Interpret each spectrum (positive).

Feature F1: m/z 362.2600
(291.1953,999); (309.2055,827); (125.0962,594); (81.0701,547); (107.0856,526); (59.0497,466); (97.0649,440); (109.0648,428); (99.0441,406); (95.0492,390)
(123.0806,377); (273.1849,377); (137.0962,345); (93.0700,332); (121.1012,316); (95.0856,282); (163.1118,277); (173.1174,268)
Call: Small ions: 107.0856 C8H11+, 95.0856 C7H11+, 93.0700 C7H9+, 81.0701 C6H9+, 59.0497 C3H7O+. RT = 2.9 min

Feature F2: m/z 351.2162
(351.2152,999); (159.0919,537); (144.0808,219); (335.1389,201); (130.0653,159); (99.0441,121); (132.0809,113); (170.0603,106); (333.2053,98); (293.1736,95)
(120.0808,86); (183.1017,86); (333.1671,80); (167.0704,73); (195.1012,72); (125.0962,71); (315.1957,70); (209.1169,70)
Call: Mass differences fit H2O to 333.2053, 2 H2O to 315.1957. Small ions: 159.0919 C10H11N2+, 144.0808 C10H10N+, 132.0809 C9H10N+, 130.0653 C9H8N+, 120.0808 C8H10N+. Commonly read as 159.0919 (tryptophan immonium), 130.0653 (indole methylene), 120.0808 (phenylalanine immonium), though other structures fit. RT = 2.7 min

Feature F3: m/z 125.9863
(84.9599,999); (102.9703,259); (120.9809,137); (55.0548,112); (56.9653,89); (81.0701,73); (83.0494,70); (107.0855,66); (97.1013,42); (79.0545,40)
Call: Unknown. RT = 2.8 min

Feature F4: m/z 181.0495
(181.0496,999) precursor; (171.0653,208); (121.1012,122); (56.9653,115); (65.0390,83) C5H5+; (85.0286,73) C4H5O2+ (loss of C5H4O2); (95.0492,55) C6H7O+ (loss of C3H2O3); (93.0700,53) C7H9+ (loss of C2O4); (97.0649,53) C6H9O+ (loss of C3O3); (163.1118,49)
(110.0364,49) C6H6O2+•; (67.0546,42) C5H7+; (97.9915,40); (111.0442,38) C6H7O2+ (loss of C3H2O2); (125.0598,38) C7H9O2+ (loss of C2O2); (123.0805,37); (121.0647,37); (123.0441,36) C7H7O2+ (loss of C2H2O2)
Call: Tentatively Syringic acid, COc1cc(C(=O)O)cc(OC)c1O (C9H10O5, [M+H-H2O]+). Estimated probability 0.56. RT = 2.9 min.
Structure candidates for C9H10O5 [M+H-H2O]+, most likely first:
Syringic acid, COc1cc(C(=O)O)cc(OC)c1O 56%
3-Hydroxy-4,5-dimethoxybenzoic acid, COc1cc(C(=O)O)cc(O)c1OC 5%
something else 39%

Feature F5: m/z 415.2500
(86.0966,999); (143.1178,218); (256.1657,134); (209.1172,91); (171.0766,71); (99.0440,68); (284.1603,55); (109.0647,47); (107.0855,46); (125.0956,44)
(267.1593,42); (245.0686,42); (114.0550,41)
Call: Small ions: 171.0766 C7H11N2O3+, 86.0966 C5H12N+. Commonly read as 86.0966 (leucine or isoleucine immonium), though other structures fit. RT = 2.9 min

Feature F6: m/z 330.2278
(277.1796,999) C17H25O3+ (loss of 2 H2O + NH3); (213.1122,606) C11H17O4+; (125.0598,589) C7H9O2+; (167.1432,426) C11H19O+; (195.1016,422); (167.1069,339) C10H15O2+; (109.1012,283) C8H13+; (153.0911,272) C9H13O2+; (149.1328,239) C11H17+; (95.0856,208) C7H11+
(107.0856,203) C8H11+; (149.0963,187) C10H13O+; (151.0392,174) C8H7O3+; (93.0700,152) C7H9+; (125.0961,151); (137.0963,150) C9H13O+; (121.1012,145); (147.1171,138) C11H15+
Call: Likely formula C17H28O5 ([M+NH4]+, ion C17H32NO5+). Estimated probability 0.90. RT = 3.0 min

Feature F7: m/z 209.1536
(119.0856,999) C9H11+ (loss of C4H10O2); (191.1068,943); (145.1012,764) C11H13+ (loss of C2H8O2); (133.1012,764); (109.0649,670) C7H9O+; (123.0805,669); (71.0495,642) C4H7O+; (105.0700,641) C8H9+; (163.1119,625) C11H15O+ (loss of C2H6O); (84.9599,577)
(151.1119,569) C10H15O+ (loss of C3H6O); (131.0856,556) C10H11+ (loss of C3H10O2); (123.1168,545) C9H15+ (loss of C4H6O2); (149.0599,539); (173.1327,476) C13H17+ (loss of 2 H2O); (99.0442,468) C5H7O2+; (107.0856,420) C8H11+; (121.0648,387) C8H9O+ (loss of C5H12O)
Call: Likely formula C13H20O2 ([M+H]+, ion C13H21O2+). Estimated probability 0.75. RT = 2.9 min.
Structure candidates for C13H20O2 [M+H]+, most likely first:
CC(=O)C=CC12OC1(C)CCCC2(C)C 4%
CC(=O)C=CC1C(C)=CC(O)CC1(C)C 4%
CC(=O)C=CC1C(C)=CCC(O)C1(C)C 4%
something else 88%

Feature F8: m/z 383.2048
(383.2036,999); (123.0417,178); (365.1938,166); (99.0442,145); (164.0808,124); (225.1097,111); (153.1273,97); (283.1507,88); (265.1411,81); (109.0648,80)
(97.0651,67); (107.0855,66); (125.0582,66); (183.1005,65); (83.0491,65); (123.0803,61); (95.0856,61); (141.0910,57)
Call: Tentative formulas, best first: C18H32NaO7+, score 0.17. Mass differences fit H2O to 365.1938. Small ions: 107.0855 C8H11+, 97.0651 C6H9O+, 95.0856 C7H11+. RT = 2.7 min

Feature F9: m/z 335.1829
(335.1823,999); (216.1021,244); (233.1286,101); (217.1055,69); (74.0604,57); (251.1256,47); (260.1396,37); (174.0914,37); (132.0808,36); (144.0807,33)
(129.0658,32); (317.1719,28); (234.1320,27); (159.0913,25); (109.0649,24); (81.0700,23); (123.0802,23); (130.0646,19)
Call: Ion formula C17H28NaO5+; adduct and structure open. A better scan would help confirm this. RT = 2.8 min

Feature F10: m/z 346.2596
(127.0754,999) C7H11O2+; (137.0598,951) C8H9O2+; (99.0441,944) C5H7O2+; (275.2003,824) C18H27O2+ (loss of H9NO3); (293.2108,722) C18H29O3+ (loss of 2 H2O + NH3); (193.1587,668); (153.0911,649) C9H13O2+; (143.1068,618) C8H15O2+; (175.1482,560) C13H19+; (107.0856,558) C8H11+
(125.0962,528); (293.1745,517); (188.0708,512); (167.1070,497) C10H15O2+; (311.2213,472) C18H31O4+ (loss of H2O + NH3); (257.1900,471) C18H25O+ (loss of H11NO4); (329.1958,426); (171.1169,424) C13H15+
Call: Likely formula C18H32O5 ([M+NH4]+, ion C18H36NO5+). Estimated probability 0.88. RT = 2.9 min

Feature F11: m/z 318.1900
(167.0340,999) C8H7O4+; (99.0441,897) C5H7O2+; (107.0492,408) C7H7O+; (283.1538,369) C15H23O5+ (loss of H2O + NH3); (183.1017,219) C10H15O3+; (165.0911,199) C10H13O2+; (147.0441,187) C9H7O2+; (71.0495,172) C4H7O+; (123.0441,144) C7H7O2+; (165.0547,130) C9H9O3+
(101.0597,95) C5H9O2+; (137.0961,85) C9H13O+; (125.0599,82) C7H9O2+; (123.0805,82); (111.0804,65) C7H11O+; (300.1955,64); (108.0524,59); (187.1118,58) C13H15O+
Call: Likely formula C15H24O6 ([M+NH4]+, ion C15H28NO6+). Estimated probability 0.88. RT = 2.7 min

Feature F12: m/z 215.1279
(133.1013,999); (151.1119,603) C10H15O+ (loss of CH2O2 + H2O); (215.1279,384) precursor; (109.1013,349) C8H13+; (161.0963,190) C11H13O+ (loss of 3 H2O); (91.0543,186) C7H7+; (179.1068,184) C11H15O2+ (loss of 2 H2O); (107.0856,153) C8H11+; (67.0546,124) C5H7+; (81.0701,117) C6H9+
(105.0700,115) C8H9+; (93.0700,85) C7H9+; (123.1169,73) C9H15+ (loss of C2H4O4); (169.1225,66) C10H17O2+ (loss of CH2O2); (197.1171,63) C11H17O3+ (loss of H2O); (143.0855,60) C11H11+ (loss of H8O4); (119.0857,50) C9H11+ (loss of C2H8O4); (69.0702,48) C5H9+
Call: A weak lead: FA 11:2;O2, C11H18O4, [M+H]+. Estimated probability 0.64. RT = 2.7 min

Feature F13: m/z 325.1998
(181.0497,999) C9H9O4+; (325.1988,496) precursor; (182.0532,195); (99.0441,113) C5H7O2+; (123.0804,83); (306.2057,77); (109.0649,74) C7H9O+; (289.1794,70) C18H25O3+ (loss of 2 H2O); (125.0962,69); (59.0497,61) C3H7O+
(95.0492,61) C6H7O+; (97.0649,61) C6H9O+; (71.0495,59) C4H7O+; (95.0855,59) C7H11+; (111.0805,57) C7H11O+; (107.0857,55) C8H11+; (83.0493,52) C5H7O+; (81.0338,51) C5H5O+
Call: Best ion formula, uncertain: C18H29O5+. Another ion of the same compound would help confirm this. Estimated probability 0.80. RT = 2.9 min

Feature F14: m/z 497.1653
(151.0391,999) C8H7O3+; (169.0497,156) C8H9O4+; (185.0810,154) C9H13O4+; (295.0807,67) C14H15O7+; (153.0547,60) C8H9O3+; (125.0599,42) C7H9O2+
Call: Tentatively COc1cc(C(=O)OCC2OC(Oc3cc(OC)c(OC)c(OC)c3)C(O)C(O)C2O)ccc1O or a related isomer (C23H28O12, [M+H]+). Estimated probability 0.53. RT = 2.9 min.
Structure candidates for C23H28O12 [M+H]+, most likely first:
COc1cc(C(=O)OCC2OC(Oc3cc(OC)c(OC)c(OC)c3)C(O)C(O)C2O)ccc1O 53%
something else 47%

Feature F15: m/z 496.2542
(107.0492,999) C7H7O+; (187.1118,244) C13H15O+; (133.0648,200) C9H9O+; (281.1533,190); (147.0805,109) C10H11O+; (161.0960,60) C11H13O+
Call: Tentatively OCC1OC(OC(CCc2ccc(O)cc2)CC(O)CCc2ccc(O)cc2)C(O)C(O)C1O or a related isomer (C25H34O9, [M+NH4]+). Estimated probability 0.52. RT = 2.8 min.
Structure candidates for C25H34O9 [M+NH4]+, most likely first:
OCC1OC(OC(CCc2ccc(O)cc2)CC(O)CCc2ccc(O)cc2)C(O)C(O)C1O 52%
OCC1OC(OC(CCc2ccc(O)cc2)C(O)CCCc2ccc(O)cc2)C(O)C(O)C1O 6%
something else 42%

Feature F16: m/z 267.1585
(209.1174,999) C12H17O3+ (loss of C3H6O); (249.1485,571) C15H21O3+ (loss of H2O); (267.1577,413) precursor; (245.0697,395); (99.0441,376) C5H7O2+; (191.1067,310) C12H15O2+ (loss of C3H8O2); (231.1380,259) C15H19O2+ (loss of 2 H2O); (189.1274,252) C13H17O+ (loss of C2H6O3); (123.0805,216); (149.0962,215) C10H13O+
(167.1068,213) C10H15O2+; (207.1381,198) C13H19O2+ (loss of C2H4O2); (227.0592,194); (263.0802,179); (125.0961,179); (125.0598,177) C7H9O2+; (121.1012,146); (141.0910,135) C8H13O2+
Call: Likely formula C15H22O4 ([M+H]+, ion C15H23O4+). Estimated probability 0.80. RT = 2.8 min

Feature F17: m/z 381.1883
(381.1875,999) precursor; (225.1100,217) C10H18NaO4+; (248.1394,131); (363.1778,76) C18H28NaO6+ (loss of H2O); (249.1423,52); (99.0442,51) C5H7O2+; (123.0426,42) C5H8NaO2+; (107.0856,41) C8H11+; (267.1198,38) C12H20NaO5+; (164.0810,37)
(109.0650,35) C7H9O+; (125.0586,34); (125.0961,31); (81.0700,30) C6H9+; (111.0805,30) C7H11O+; (265.1047,30) C12H18NaO5+; (95.0491,30) C6H7O+; (123.0806,28)
Call: Likely formula C18H30O7 ([M+Na]+, ion C18H30NaO7+). A better scan would help confirm this. Estimated probability 0.75. RT = 2.7 min

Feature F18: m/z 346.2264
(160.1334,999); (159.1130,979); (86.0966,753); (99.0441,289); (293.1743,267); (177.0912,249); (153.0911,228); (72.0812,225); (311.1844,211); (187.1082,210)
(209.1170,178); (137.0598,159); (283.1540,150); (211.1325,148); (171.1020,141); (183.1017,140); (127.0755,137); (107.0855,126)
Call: Small ions: 107.0855 C8H11+, 86.0966 C5H12N+, 72.0812 C4H10N+. Commonly read as 86.0966 (leucine or isoleucine immonium), though other structures fit. RT = 2.7 min

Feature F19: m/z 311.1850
(209.1174,999) C12H17O3+; (125.0598,601) C7H9O2+; (311.1826,466) precursor; (59.0497,448) C3H7O+; (99.0441,364) C5H7O2+; (125.0961,350); (123.0805,333); (293.1739,308) C17H25O4+ (loss of H2O); (107.0855,290) C8H11+; (95.0856,273) C7H11+
(109.1012,268) C8H13+; (163.1117,255) C11H15O+; (93.0700,237) C7H9+; (121.1013,237); (109.0648,220) C7H9O+; (275.1640,213) C17H23O3+ (loss of 2 H2O); (119.0856,207) C9H11+; (181.1227,202) C11H17O2+
Call: Best ion formula, uncertain: C17H27O5+. A better scan would help confirm this. Estimated probability 0.76. RT = 2.8 min

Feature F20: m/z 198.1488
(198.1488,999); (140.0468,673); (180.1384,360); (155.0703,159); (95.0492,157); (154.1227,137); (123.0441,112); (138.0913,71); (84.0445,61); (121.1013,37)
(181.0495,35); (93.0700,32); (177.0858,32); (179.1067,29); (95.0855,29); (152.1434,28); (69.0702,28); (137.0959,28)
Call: Ion formula C11H20NO2+; adduct and structure open. RT = 2.9 min

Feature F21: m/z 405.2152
(260.1394,999) C14H18N3O2+; (129.0659,901) C5H9N2O2+; (288.1341,640) C15H18N3O3+; (132.0809,604) C9H10N+; (187.0866,596) C11H11N2O+; (159.0920,314) C10H11N2+; (74.0604,230) C3H8NO+; (179.0703,195) C10H11O3+; (85.0398,186) C3H5N2O+; (99.0443,119) C5H7O2+
(167.0710,112) C9H11O3+; (101.0709,100) C4H9N2O+; (287.1388,96) C16H19N2O3+; (125.0962,91); (111.0805,82) C7H11O+; (170.0602,78) C11H8NO+; (107.0856,78) C8H11+; (84.0447,77) C4H6NO+
Call: Tentatively CC(C)C(NC(=O)C(Cc1c[nH]c2ccccc12)NC(=O)C(N)C(C)O)C(=O)O or a related isomer (C20H28N4O5, [M+H]+). Estimated probability 0.62. RT = 2.7 min.
Structure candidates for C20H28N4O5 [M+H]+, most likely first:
CC(C)C(NC(=O)C(Cc1c[nH]c2ccccc12)NC(=O)C(N)C(C)O)C(=O)O 62%
something else 38%

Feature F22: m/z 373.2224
(135.1168,999) C10H15+; (109.1012,711) C8H13+; (193.1588,645) C13H21O+; (211.1694,557) C13H23O2+; (175.1483,527) C13H19+; (119.0856,366) C9H11+; (133.1012,181); (95.0856,174) C7H11+; (137.0961,146) C9H13O+; (121.1012,105)
(151.1483,98) C11H19+; (107.0856,97) C8H11+; (123.0804,91); (149.1326,67) C11H17+; (69.0702,61) C5H9+; (83.0493,55) C5H7O+; (151.1118,54) C10H15O+; (123.1168,53) C9H15+
Call: Likely formula C19H32O7 ([M+H]+, ion C19H33O7+). Estimated probability 0.98. RT = 2.7 min.
Structure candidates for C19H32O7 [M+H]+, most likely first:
CC1=CC(=O)CC(C)(C)C1CCC(C)OC1OC(CO)C(O)C(O)C1O 12%
something else 88%

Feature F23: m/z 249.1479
(249.1475,999) precursor; (245.0696,489); (231.1383,330) C15H19O2+ (loss of H2O); (125.0962,290); (189.1277,260) C13H17O+ (loss of C2H4O2); (149.0963,258) C10H13O+; (191.1064,239) C12H15O2+ (loss of C3H6O); (97.1012,194) C7H13+; (107.0856,186) C8H11+; (189.1120,172)
(208.0855,170); (227.0593,167); (109.0649,161) C7H9O+; (99.0442,145) C5H7O2+; (217.0912,135); (213.1280,130) C15H17O+ (loss of 2 H2O); (123.0806,126); (171.1170,125) C13H15+ (loss of C2H6O3)
Call: Ion formula C15H21O3+; adduct and structure open. Estimated probability 0.95. RT = 2.7 min

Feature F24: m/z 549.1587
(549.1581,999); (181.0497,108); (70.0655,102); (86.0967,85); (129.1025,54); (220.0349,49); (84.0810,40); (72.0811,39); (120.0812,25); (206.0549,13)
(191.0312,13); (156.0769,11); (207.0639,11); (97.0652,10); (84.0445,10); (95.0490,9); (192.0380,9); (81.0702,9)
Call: Tentative formulas, best first: C20H30N4O12P+, score 0.09. Small ions: 129.1025 C6H13N2O+, 120.0812 C8H10N+, 97.0652 C6H9O+, 86.0967 C5H12N+, 84.0810 C5H10N+, 84.0445 C4H6NO+, 81.0702 C6H9+, 72.0811 C4H10N+, 70.0655 C4H8N+. Commonly read as 120.0812 (phenylalanine immonium), 86.0967 (leucine or isoleucine immonium), 84.0810 (lysine or pipecolate immonium), though other structures fit. RT = 2.9 min

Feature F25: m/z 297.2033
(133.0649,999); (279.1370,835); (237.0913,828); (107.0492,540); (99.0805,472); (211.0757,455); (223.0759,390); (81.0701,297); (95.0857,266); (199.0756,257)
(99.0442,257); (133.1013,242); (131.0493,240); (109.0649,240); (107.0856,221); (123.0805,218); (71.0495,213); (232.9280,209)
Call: Small ions: 95.0857 C7H11+, 81.0701 C6H9+, 71.0495 C4H7O+. RT = 2.9 min

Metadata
Source: Homo sapiens
Mass spectrometer: Q Exactive
Preparation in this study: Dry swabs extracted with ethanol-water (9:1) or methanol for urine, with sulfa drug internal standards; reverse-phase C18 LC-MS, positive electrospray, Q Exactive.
Sample: material: vagina; clinical group: healthy; method: C18 positive ESI, Q Exactive; extract: ethanol-water (9:1)
Data set: Amerindians UrbanizationGradient
MassIVE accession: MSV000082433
